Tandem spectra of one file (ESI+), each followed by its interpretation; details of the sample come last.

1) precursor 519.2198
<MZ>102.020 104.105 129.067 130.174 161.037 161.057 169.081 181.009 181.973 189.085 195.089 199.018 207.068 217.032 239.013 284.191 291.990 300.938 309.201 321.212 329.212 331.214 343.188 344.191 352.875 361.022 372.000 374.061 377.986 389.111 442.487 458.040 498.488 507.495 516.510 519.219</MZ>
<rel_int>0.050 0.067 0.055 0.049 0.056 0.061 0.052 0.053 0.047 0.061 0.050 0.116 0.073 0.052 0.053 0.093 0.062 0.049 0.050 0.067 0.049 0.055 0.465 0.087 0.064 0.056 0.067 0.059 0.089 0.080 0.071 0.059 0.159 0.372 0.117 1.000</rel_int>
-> Ion formula probably C25H36NaO10+. This scan alone may not settle the call. RT 202 s.

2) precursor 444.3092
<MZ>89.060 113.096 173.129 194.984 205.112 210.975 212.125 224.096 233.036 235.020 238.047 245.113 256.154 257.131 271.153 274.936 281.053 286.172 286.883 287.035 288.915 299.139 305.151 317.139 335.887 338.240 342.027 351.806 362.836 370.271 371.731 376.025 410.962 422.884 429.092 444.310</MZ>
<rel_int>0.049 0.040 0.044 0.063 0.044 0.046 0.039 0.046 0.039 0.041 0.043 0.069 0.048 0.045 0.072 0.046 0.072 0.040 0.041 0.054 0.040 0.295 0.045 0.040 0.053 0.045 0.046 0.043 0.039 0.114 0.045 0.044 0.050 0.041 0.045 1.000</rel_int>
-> Low-mass fragments fit 113.096 C7H13O+, 89.060 C4H9O2+. Possible markers: 89.060 (polyethylene glycol unit). RT 222 s.

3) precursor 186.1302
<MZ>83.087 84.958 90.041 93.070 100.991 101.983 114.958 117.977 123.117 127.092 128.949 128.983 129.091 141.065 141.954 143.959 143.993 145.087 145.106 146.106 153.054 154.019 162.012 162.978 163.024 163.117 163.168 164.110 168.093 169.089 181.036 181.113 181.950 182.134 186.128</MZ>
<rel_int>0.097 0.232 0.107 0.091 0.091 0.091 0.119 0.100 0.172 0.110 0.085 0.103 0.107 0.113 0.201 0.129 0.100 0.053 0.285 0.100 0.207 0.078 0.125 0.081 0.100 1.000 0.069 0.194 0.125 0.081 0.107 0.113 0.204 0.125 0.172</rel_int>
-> No annotation. RT 237 s.

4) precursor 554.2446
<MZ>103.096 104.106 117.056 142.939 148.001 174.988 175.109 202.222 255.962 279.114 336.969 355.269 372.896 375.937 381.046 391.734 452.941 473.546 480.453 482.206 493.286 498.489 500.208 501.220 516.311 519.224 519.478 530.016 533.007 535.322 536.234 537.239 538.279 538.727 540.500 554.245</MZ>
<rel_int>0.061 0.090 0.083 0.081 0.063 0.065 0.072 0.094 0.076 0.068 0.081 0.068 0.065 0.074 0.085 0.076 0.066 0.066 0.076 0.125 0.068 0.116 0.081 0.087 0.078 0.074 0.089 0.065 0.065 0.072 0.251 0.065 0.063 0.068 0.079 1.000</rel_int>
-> Low-mass fragments fit 104.106 C5H14NO+. Possible markers: 104.106 (choline). RT 260 s.

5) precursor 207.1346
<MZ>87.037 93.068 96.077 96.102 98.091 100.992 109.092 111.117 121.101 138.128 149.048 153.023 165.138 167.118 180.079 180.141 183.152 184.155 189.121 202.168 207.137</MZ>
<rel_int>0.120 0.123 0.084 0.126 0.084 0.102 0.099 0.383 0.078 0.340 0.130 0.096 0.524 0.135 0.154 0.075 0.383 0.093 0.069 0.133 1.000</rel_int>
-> Low-mass fragments fit 167.118 C9H15N2O+, 165.138 C10H17N2+, 138.128 C9H16N+, 111.117 C8H15+. RT 274 s.

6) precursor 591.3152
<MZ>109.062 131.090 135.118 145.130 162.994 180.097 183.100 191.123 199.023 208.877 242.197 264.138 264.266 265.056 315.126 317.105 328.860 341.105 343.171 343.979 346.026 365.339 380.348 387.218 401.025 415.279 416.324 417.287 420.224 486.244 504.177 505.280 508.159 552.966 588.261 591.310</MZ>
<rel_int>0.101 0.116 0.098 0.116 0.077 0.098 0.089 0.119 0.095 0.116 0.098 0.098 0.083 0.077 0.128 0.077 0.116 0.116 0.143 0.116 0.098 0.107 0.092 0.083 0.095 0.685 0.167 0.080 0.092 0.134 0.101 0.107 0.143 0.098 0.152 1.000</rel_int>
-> Ion formula C30H48NaO10+; adduct and structure open. This scan alone may not settle the call. RT 326 s.

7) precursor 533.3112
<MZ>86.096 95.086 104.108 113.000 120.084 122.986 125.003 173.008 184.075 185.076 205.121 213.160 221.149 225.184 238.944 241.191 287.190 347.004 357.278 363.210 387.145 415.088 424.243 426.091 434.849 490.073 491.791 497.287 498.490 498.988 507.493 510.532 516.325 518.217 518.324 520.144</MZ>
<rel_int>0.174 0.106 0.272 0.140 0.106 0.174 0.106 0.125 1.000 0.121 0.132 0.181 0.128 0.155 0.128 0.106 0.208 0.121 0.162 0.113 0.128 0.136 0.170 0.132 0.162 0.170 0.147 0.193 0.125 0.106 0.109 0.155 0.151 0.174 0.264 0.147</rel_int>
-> Neutral losses: 2 H2O to 497.287, C6H8O6 to 357.278. Low-mass fragments fit 86.096 C5H12N+. RT 326 s.

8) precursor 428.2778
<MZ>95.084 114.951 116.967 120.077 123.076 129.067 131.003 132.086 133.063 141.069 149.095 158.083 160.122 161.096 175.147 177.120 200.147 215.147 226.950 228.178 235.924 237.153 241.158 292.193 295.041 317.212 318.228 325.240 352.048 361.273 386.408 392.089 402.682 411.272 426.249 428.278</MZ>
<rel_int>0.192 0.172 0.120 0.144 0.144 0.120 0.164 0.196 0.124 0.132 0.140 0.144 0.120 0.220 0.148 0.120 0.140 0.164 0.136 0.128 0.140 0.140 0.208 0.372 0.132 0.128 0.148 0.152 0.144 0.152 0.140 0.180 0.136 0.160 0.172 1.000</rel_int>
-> Ion formula probably C26H38NO4+. This scan alone may not settle the call. Some main peaks are unassigned, so the spectrum may be mixed. RT 361 s.

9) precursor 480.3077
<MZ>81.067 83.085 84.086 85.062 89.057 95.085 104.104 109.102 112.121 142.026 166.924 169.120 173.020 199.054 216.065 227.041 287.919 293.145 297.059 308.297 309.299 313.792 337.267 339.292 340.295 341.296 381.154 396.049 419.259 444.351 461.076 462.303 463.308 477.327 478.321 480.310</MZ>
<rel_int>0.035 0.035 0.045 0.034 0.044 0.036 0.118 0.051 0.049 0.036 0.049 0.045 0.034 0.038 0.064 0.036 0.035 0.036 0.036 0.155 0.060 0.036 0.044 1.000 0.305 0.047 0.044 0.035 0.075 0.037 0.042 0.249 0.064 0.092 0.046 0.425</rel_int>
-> Ion formula C23H47NO7P+; adduct and structure open. This scan alone may not settle the call. RT 446 s.

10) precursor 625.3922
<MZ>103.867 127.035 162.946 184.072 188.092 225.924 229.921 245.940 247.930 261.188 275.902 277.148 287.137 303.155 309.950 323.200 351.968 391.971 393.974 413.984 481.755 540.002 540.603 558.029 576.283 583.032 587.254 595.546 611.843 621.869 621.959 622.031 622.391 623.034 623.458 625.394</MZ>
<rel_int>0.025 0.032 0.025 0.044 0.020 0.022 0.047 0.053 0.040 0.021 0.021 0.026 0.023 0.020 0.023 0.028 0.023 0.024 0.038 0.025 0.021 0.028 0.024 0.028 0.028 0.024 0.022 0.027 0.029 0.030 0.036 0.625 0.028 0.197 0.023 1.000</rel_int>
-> Ion formula probably C34H57O10+. This spectrum alone may not be enough to confirm it. RT 456 s.

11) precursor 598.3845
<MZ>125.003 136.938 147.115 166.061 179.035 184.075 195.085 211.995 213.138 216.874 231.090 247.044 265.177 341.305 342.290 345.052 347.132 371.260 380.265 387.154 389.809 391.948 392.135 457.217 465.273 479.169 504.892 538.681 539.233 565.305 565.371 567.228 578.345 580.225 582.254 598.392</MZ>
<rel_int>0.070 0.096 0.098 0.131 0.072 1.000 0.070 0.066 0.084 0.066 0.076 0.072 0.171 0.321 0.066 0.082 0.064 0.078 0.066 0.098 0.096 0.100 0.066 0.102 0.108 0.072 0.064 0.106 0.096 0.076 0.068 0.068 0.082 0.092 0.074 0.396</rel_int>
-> Tentatively the lipid LPC 24:5 (C32H56NO7P, [M+H]+). Confidence 0.58. RT 479 s.
Peak formulas, by exact mass: 166.061 C9H10O3+•; 184.075 C12H10NO+; 211.995 C4H7NO7P+; 341.305 C24H39N+•; 387.154 C18H28O7P+; 465.273 C26H42O5P+

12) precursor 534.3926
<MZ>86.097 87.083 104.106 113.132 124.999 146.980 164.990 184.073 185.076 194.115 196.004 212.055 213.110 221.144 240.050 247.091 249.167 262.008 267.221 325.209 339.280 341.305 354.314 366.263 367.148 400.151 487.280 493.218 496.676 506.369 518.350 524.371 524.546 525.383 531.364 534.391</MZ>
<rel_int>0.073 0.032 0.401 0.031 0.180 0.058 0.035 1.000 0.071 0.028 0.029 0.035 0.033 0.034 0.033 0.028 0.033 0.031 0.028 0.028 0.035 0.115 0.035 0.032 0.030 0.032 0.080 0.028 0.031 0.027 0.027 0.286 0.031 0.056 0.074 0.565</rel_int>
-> Tentatively the lipid LPC O-20:2 (C28H56NO6P, [M+H]+). Confidence 0.59. RT 481 s.
Peak formulas, by exact mass: 86.097 C5H12N+; 104.106 C5H14NO+; 124.999 C2H6O4P+; 184.073 C5H15NO4P+; 534.391 precursor

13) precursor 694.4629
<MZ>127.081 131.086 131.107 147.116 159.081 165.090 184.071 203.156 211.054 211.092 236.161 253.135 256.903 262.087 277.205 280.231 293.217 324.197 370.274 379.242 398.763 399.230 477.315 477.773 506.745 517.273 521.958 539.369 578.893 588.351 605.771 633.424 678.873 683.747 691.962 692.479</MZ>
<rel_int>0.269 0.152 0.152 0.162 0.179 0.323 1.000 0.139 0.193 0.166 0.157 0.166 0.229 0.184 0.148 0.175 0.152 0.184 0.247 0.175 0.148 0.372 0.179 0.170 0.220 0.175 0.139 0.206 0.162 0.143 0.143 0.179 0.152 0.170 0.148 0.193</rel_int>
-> Low-mass fragments fit 147.116 C11H15+, 131.086 C10H11+. RT 499 s.

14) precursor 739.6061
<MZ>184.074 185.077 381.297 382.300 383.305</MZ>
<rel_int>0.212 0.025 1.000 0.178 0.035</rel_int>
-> Ion formula probably C42H84NaO8+. This ion alone may not settle the call. Confidence 0.53. RT 616 s.
Peak formulas, by exact mass: 381.297 C23H41O4+

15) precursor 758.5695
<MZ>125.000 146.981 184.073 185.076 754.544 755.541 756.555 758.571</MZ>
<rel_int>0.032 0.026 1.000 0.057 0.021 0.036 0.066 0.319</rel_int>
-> Tentatively the lipid PC 34:2 (C42H80NO8P, [M+H]+). Confidence 0.54. RT 630 s.
Peak formulas, by exact mass: 184.073 C5H15NO4P+; 758.571 precursor

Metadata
Species: Homo sapiens
MS platform: maXis 4G
Preparation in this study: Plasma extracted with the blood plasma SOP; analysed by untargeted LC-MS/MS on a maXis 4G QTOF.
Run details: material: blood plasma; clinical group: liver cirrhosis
Data set: Nobel twin study blood plasma
Accession: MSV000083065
